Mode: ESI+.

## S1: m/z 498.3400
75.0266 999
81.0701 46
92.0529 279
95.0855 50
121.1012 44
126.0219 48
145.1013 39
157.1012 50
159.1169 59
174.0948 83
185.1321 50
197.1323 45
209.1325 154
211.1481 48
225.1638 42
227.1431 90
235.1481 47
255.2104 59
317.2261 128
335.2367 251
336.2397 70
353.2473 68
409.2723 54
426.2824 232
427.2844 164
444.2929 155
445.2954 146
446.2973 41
Ion formula probably C23H44N7O5+. The call may need more than this one scan. Some main peaks are unassigned, so the spectrum may be mixed. tR 3.6 min.

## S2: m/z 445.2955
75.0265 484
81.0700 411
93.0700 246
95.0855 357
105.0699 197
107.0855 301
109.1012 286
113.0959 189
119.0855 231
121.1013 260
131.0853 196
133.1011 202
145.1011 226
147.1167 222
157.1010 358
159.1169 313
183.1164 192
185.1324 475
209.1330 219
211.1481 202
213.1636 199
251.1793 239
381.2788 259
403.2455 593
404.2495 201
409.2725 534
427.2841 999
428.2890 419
Losses from the precursor: H2O to 427.2841, 2 H2O to 409.2725, CH2O2 + H2O to 381.2788. Formula candidates: C27H41O5+, score 0.93. If C27H41O5+: fragment formulas: 427.2841 C27H39O4+, 409.2725 C27H37O3+, 403.2455 C24H35O5+, 381.2788 C26H37O2+, 251.1793 C19H23+, 213.1636 C16H21+, 211.1481 C16H19+, 209.1330 C16H17+, 185.1324 C14H17+, 183.1164 C14H15+, 159.1169 C12H15+, 157.1010 C12H13+, 147.1167 C11H15+, 145.1011 C11H13+, 133.1011 C10H13+, 131.0853 C10H11+, 119.0855 C9H11+, 113.0959 C7H13O+, 109.1012 C8H13+, 107.0855 C8H11+, 105.0699 C8H9+, 95.0855 C7H11+, 93.0700 C7H9+, 81.0700 C6H9+. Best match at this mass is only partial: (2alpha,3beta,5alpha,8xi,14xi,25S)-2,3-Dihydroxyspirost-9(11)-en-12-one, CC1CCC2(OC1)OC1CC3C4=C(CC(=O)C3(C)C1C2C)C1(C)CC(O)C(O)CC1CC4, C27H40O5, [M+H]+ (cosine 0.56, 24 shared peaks). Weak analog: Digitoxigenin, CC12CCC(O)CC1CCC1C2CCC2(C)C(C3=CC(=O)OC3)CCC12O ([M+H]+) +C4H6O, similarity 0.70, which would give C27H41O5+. tR 3.6 min.

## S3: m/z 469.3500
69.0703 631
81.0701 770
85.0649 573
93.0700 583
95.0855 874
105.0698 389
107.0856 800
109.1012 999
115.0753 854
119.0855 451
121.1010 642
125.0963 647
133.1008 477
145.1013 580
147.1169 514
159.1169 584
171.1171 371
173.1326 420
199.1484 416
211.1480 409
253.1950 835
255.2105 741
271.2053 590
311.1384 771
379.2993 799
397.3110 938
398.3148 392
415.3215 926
Likely formula C27H48O6 ([M+H]+, ion C27H49O6+). Likely class: Steroids and steroid derivatives. tR 3.6 min.
Fragment ions: m/z 69.0703 C5H9+; m/z 81.0701 C6H9+; m/z 85.0649 C5H9O+; m/z 93.0700 C7H9+; m/z 95.0855 C7H11+; m/z 105.0698 C8H9+; m/z 107.0856 C8H11+; m/z 109.1012 C8H13+; m/z 115.0753 C6H11O2+; m/z 119.0855 C9H11+; m/z 125.0963 C8H13O+; m/z 133.1008 C10H13+; m/z 145.1013 C11H13+; m/z 147.1169 C11H15+; m/z 159.1169 C12H15+; m/z 171.1171 C13H15+; m/z 173.1326 C13H17+; m/z 199.1484 C15H19+; m/z 211.1480 C16H19+; m/z 253.1950 C19H25+; m/z 255.2105 C19H27+; m/z 379.2993 C27H39O+ loss of H10O5; m/z 397.3110 C27H41O2+ loss of H8O4; m/z 415.3215 C27H43O3+ loss of 3 H2O

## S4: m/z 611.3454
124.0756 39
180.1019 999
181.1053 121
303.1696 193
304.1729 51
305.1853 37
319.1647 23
Ion formula probably C33H47N4O7+. Likely class: Tetrapyrroles and derivatives. tR 3.6 min.
Fragment ions: m/z 180.1019 C10H14NO2+; m/z 303.1696 C17H23N2O3+

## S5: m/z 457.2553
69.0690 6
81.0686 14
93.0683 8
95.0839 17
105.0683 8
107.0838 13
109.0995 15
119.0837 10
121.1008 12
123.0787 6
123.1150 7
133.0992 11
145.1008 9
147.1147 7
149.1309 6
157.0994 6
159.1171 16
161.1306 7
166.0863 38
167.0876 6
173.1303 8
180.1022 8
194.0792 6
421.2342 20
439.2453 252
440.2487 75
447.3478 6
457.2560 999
Likely formula C25H38O6 ([M+Na]+, ion C25H38NaO6+). Likely class: Prenol lipids. tR 3.6 min.
Fragment ions: m/z 159.1171 C12H15+; m/z 439.2453 C25H36NaO5+ loss of H2O; m/z 457.2560 precursor

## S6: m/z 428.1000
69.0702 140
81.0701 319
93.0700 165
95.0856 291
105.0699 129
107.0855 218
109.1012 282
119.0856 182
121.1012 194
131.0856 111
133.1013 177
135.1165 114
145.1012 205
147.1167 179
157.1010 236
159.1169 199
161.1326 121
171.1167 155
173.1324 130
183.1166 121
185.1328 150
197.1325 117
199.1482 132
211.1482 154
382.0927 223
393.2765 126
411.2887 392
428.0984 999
By mass alone: 173.1324 C13H17+, 171.1167 C13H15+, 161.1326 C12H17+, 159.1169 C12H15+, 157.1010 C12H13+, 147.1167 C11H15+, 145.1012 C11H13+, 135.1165 C10H15+, 133.1013 C10H13+, 131.0856 C10H11+, 119.0856 C9H11+, 109.1012 C8H13+, 107.0855 C8H11+, 105.0699 C8H9+, 95.0856 C7H11+, 93.0700 C7H9+, 81.0701 C6H9+, 69.0702 C5H9+. Formula: undetermined. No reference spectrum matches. tR 3.6 min.

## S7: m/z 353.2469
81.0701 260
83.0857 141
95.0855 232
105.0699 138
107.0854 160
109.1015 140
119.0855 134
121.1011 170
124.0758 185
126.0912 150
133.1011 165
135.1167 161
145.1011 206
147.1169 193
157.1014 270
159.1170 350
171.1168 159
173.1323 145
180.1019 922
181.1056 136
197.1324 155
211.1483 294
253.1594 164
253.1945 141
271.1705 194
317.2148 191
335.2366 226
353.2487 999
Ion formula probably C24H33O2+. A better scan would help confirm this. tR 3.6 min.
Fragment ions: m/z 81.0701 C6H9+; m/z 83.0857 C6H11+; m/z 95.0855 C7H11+; m/z 105.0699 C8H9+; m/z 107.0854 C8H11+; m/z 109.1015 C8H13+; m/z 119.0855 C9H11+; m/z 133.1011 C10H13+; m/z 135.1167 C10H15+; m/z 145.1011 C11H13+; m/z 147.1169 C11H15+; m/z 157.1014 C12H13+ loss of C12H20O2; m/z 159.1170 C12H15+ loss of C12H18O2; m/z 171.1168 C13H15+ loss of C11H18O2; m/z 173.1323 C13H17+ loss of C11H16O2; m/z 197.1324 C15H17+ loss of C9H16O2; m/z 211.1483 C16H19+ loss of C8H14O2; m/z 253.1594 C18H21O+ loss of C6H12O; m/z 253.1945 C19H25+ loss of C5H8O2; m/z 271.1705 C18H23O2+ loss of C6H10; m/z 335.2366 C24H31O+ loss of H2O; m/z 353.2487 precursor

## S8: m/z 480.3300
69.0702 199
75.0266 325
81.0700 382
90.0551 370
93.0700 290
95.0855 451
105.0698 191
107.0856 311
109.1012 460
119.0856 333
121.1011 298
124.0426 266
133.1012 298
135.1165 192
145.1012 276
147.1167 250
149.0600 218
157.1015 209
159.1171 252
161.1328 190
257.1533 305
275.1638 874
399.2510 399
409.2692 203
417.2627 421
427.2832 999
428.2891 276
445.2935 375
Ion formula probably C27H46NO6+. Another ion of the same compound would help confirm this. tR 3.6 min.
Fragment ions: m/z 69.0702 C5H9+; m/z 81.0700 C6H9+; m/z 93.0700 C7H9+; m/z 95.0855 C7H11+; m/z 105.0698 C8H9+; m/z 107.0856 C8H11+; m/z 109.1012 C8H13+; m/z 119.0856 C9H11+; m/z 133.1012 C10H13+; m/z 135.1165 C10H15+; m/z 145.1012 C11H13+; m/z 147.1167 C11H15+; m/z 149.0600 C9H9O2+; m/z 157.1015 C12H13+; m/z 159.1171 C12H15+; m/z 161.1328 C12H17+; m/z 257.1533 C17H21O2+; m/z 275.1638 C17H23O3+; m/z 399.2510 C25H35O4+ loss of C2H11NO2; m/z 417.2627 C25H37O5+ loss of C2H9NO; m/z 427.2832 C27H39O4+ loss of 2 H2O + NH3; m/z 445.2935 C27H41O5+ loss of H2O + NH3

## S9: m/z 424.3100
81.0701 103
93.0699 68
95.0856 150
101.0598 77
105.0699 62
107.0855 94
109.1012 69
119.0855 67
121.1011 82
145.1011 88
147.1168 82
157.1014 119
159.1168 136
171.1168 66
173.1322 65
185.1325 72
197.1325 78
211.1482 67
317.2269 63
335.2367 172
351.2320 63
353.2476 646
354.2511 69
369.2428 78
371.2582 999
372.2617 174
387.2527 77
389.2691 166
By mass alone: 173.1322 C13H17+, 171.1168 C13H15+, 159.1168 C12H15+, 157.1014 C12H13+, 147.1168 C11H15+, 145.1011 C11H13+, 119.0855 C9H11+, 109.1012 C8H13+, 107.0855 C8H11+, 105.0699 C8H9+, 95.0856 C7H11+, 93.0699 C7H9+, 81.0701 C6H9+. Formula: undetermined. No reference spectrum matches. tR 3.6 min.

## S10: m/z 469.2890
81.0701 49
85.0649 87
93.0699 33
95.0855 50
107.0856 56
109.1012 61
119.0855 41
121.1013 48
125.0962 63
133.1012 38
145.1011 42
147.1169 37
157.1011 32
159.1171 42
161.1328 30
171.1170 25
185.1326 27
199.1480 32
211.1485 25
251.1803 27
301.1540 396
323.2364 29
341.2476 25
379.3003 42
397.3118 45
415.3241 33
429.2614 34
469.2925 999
Likely formula C27H42O5 ([M+Na]+, ion C27H42NaO5+). A better scan would help confirm this. tR 3.6 min.
Fragment ions: m/z 81.0701 C6H9+; m/z 85.0649 C5H9O+; m/z 93.0699 C7H9+; m/z 95.0855 C7H11+; m/z 107.0856 C8H11+; m/z 109.1012 C8H13+; m/z 119.0855 C9H11+; m/z 125.0962 C8H13O+; m/z 133.1012 C10H13+; m/z 145.1011 C11H13+; m/z 147.1169 C11H15+; m/z 157.1011 C12H13+; m/z 159.1171 C12H15+; m/z 161.1328 C12H17+; m/z 171.1170 C13H15+; m/z 185.1326 C14H17+; m/z 199.1480 C15H19+; m/z 211.1485 C16H19+; m/z 251.1803 C19H23+; m/z 341.2476 C23H33O2+ loss of C4H9NaO3; m/z 469.2925 precursor

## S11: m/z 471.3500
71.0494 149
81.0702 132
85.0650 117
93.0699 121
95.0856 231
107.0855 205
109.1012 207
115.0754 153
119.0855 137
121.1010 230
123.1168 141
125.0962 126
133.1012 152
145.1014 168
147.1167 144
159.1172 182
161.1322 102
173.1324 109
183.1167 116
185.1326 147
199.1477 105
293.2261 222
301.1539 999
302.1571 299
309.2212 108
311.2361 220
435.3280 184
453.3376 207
Losses from the precursor: H2O to 453.3376, 2 H2O to 435.3280. By mass alone: 173.1324 C13H17+, 161.1322 C12H17+, 159.1172 C12H15+, 147.1167 C11H15+, 145.1014 C11H13+, 133.1012 C10H13+, 123.1168 C9H15+, 119.0855 C9H11+, 109.1012 C8H13+, 107.0855 C8H11+, 95.0856 C7H11+, 93.0699 C7H9+, 81.0702 C6H9+. Formula: undetermined. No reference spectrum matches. tR 3.6 min.

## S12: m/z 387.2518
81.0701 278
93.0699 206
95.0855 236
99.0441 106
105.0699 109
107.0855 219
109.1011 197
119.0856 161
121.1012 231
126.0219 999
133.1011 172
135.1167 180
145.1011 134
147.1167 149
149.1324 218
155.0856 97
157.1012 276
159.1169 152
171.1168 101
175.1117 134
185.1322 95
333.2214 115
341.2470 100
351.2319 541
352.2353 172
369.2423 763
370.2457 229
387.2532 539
The ion is C24H35O4+. Likely class: Steroids and steroid derivatives. tR 3.6 min.
Fragment ions: m/z 81.0701 C6H9+; m/z 93.0699 C7H9+; m/z 95.0855 C7H11+; m/z 99.0441 C5H7O2+; m/z 105.0699 C8H9+; m/z 107.0855 C8H11+; m/z 109.1011 C8H13+; m/z 119.0856 C9H11+; m/z 133.1011 C10H13+; m/z 135.1167 C10H15+; m/z 145.1011 C11H13+; m/z 147.1167 C11H15+; m/z 149.1324 C11H17+; m/z 155.0856 C12H11+; m/z 157.1012 C12H13+; m/z 159.1169 C12H15+; m/z 171.1168 C13H15+; m/z 175.1117 C12H15O+; m/z 185.1322 C14H17+; m/z 333.2214 C24H29O+ loss of 3 H2O; m/z 341.2470 C23H33O2+ loss of CH2O2; m/z 351.2319 C24H31O2+ loss of 2 H2O; m/z 369.2423 C24H33O3+ loss of H2O; m/z 387.2532 precursor

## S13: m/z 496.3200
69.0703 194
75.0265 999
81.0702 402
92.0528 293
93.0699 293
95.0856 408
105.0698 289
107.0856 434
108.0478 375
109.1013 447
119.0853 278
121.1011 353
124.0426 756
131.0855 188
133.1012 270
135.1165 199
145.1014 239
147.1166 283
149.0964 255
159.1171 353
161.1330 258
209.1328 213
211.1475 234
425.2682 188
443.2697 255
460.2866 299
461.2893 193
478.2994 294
By mass alone: 161.1330 C12H17+, 159.1171 C12H15+, 147.1166 C11H15+, 145.1014 C11H13+, 135.1165 C10H15+, 133.1012 C10H13+, 131.0855 C10H11+, 119.0853 C9H11+, 109.1013 C8H13+, 107.0856 C8H11+, 105.0698 C8H9+, 95.0856 C7H11+, 93.0699 C7H9+, 81.0702 C6H9+, 69.0703 C5H9+. Formula candidates: C26H46N3O4S+, score 0.10. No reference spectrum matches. tR 3.6 min.

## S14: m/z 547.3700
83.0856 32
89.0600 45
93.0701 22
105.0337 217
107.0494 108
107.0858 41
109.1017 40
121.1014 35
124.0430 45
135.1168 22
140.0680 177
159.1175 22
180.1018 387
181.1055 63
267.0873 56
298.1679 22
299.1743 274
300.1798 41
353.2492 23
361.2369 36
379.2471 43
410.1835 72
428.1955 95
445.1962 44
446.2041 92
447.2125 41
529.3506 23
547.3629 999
By mass alone: 159.1175 C12H15+, 135.1168 C10H15+, 109.1017 C8H13+, 107.0858 C8H11+, 93.0701 C7H9+, 89.0600 C4H9O2+, 83.0856 C6H11+. Formula: undetermined. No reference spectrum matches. tR 3.6 min.

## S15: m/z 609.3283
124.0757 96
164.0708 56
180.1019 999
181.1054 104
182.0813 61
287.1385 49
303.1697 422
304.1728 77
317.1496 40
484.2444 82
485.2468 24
Likely formula C33H44N4O7 ([M+H]+, ion C33H45N4O7+). Likely class: Tetrapyrroles and derivatives. tR 3.7 min.
Fragment ions: m/z 124.0757 C7H10NO+; m/z 164.0708 C9H10NO2+; m/z 180.1019 C10H14NO2+; m/z 182.0813 C9H12NO3+; m/z 287.1385 C16H19N2O3+; m/z 303.1697 C17H23N2O3+; m/z 317.1496 C17H21N2O4+; m/z 484.2444 C26H34N3O6+ loss of C7H11NO
Possible structures for C33H44N4O7 [M+H]+ (probability): CCC1=C(C)C(Cc2[nH]c(Cc3[nH]c(CC4NC(=O)C(C)=C4CCO)c(C)c3CCC(=O)O)c(CCC(=O)O)c2C)NC1=O (0.30); CC=C1C(=O)NC(Cc2[nH]c(Cc3[nH]c(=CC4NC(=O)C(C)C4CC)c(=CO)c3CCC(=O)O)c(CCC(=O)O)c2C)C1C (0.04); CCC1C(=O)NC(Cc2[nH]c(Cc3[nH]c(C=C4NC(=O)C(C)C4CC)c(C)c3CCC(=O)O)c(CCC(=O)O)c2C)C1=CO (0.04); other (0.62)

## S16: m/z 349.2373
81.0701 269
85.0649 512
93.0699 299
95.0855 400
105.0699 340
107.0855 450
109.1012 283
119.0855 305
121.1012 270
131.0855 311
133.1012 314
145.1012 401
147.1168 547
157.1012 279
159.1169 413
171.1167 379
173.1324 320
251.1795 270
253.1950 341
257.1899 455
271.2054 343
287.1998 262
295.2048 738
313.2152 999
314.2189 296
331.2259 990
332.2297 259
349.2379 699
Tentatively Alfadolone, CC12CC(=O)C3C(CCC4CC(O)CCC43C)C1CCC2C(=O)CO or a related isomer (C21H32O4, [M+H]+). tR 3.7 min.
Fragment ions: m/z 81.0701 C6H9+; m/z 85.0649 C5H9O+; m/z 93.0699 C7H9+; m/z 95.0855 C7H11+; m/z 105.0699 C8H9+; m/z 107.0855 C8H11+; m/z 109.1012 C8H13+; m/z 119.0855 C9H11+; m/z 131.0855 C10H11+; m/z 133.1012 C10H13+; m/z 145.1012 C11H13+; m/z 147.1168 C11H15+; m/z 157.1012 C12H13+ loss of C9H20O4; m/z 159.1169 C12H15+ loss of C9H18O4; m/z 171.1167 C13H15+ loss of C8H18O4; m/z 173.1324 C13H17+ loss of C8H16O4; m/z 251.1795 C19H23+ loss of C2H10O4; m/z 253.1950 C19H25+ loss of C2H8O4; m/z 257.1899 C18H25O+ loss of C3H8O3; m/z 271.2054 C19H27O+ loss of C2H6O3; m/z 287.1998 C19H27O2+ loss of C2H6O2; m/z 295.2048 C21H27O+ loss of 3 H2O; m/z 313.2152 C21H29O2+ loss of 2 H2O; m/z 331.2259 C21H31O3+ loss of H2O; m/z 349.2379 precursor
Possible structures for C21H32O4 [M+H]+ (probability): Alfadolone, CC12CC(=O)C3C(CCC4CC(O)CCC43C)C1CCC2C(=O)CO (0.45); CC(=O)C1(O)CCC2C3CCC4CC(O)CCC4(C)C3C(=O)CC21C (0.20); CC(=O)C1CCC2C3CCC4CC(O)C(O)CC4(C)C3C(=O)CC12C (0.07); other (0.28)

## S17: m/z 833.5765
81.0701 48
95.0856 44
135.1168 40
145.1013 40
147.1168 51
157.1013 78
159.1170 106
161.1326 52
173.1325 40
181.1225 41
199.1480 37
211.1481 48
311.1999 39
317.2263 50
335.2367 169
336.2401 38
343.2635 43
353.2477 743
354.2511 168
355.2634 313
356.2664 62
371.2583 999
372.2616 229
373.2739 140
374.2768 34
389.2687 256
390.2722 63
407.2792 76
By mass alone: 161.1326 C12H17+, 159.1170 C12H15+, 157.1013 C12H13+, 147.1168 C11H15+. Formula: undetermined. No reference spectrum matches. tR 3.7 min.

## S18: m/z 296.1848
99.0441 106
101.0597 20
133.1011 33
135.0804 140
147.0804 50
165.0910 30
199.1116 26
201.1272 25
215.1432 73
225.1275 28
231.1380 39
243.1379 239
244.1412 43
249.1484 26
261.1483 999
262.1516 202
Ion formula probably C16H26NO4+. tR 3.7 min.
Fragment ions: m/z 99.0441 C5H7O2+ loss of C11H19NO2; m/z 135.0804 C9H11O+ loss of C7H15NO3; m/z 147.0804 C10H11O+ loss of C6H15NO3; m/z 215.1432 C15H19O+ loss of CH7NO3; m/z 243.1379 C16H19O2+ loss of 2 H2O + NH3; m/z 261.1483 C16H21O3+ loss of H2O + NH3

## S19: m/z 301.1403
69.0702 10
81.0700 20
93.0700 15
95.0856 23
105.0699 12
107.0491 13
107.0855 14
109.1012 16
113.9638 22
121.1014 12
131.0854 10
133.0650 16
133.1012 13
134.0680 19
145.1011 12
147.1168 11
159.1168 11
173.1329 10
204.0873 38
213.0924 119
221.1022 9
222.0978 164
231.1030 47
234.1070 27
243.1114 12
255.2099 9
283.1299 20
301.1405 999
Ion formula probably C16H22NaO4+. A better scan would help confirm this. tR 3.7 min.

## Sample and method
Organism: Rattus norvegicus
Acquired on: Q Exactive
Study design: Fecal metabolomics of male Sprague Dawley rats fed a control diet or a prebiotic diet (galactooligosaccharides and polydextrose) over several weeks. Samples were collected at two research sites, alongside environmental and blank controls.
Material: feces
Data set: ONR RatStudy
Keywords: Sleep Deprivation
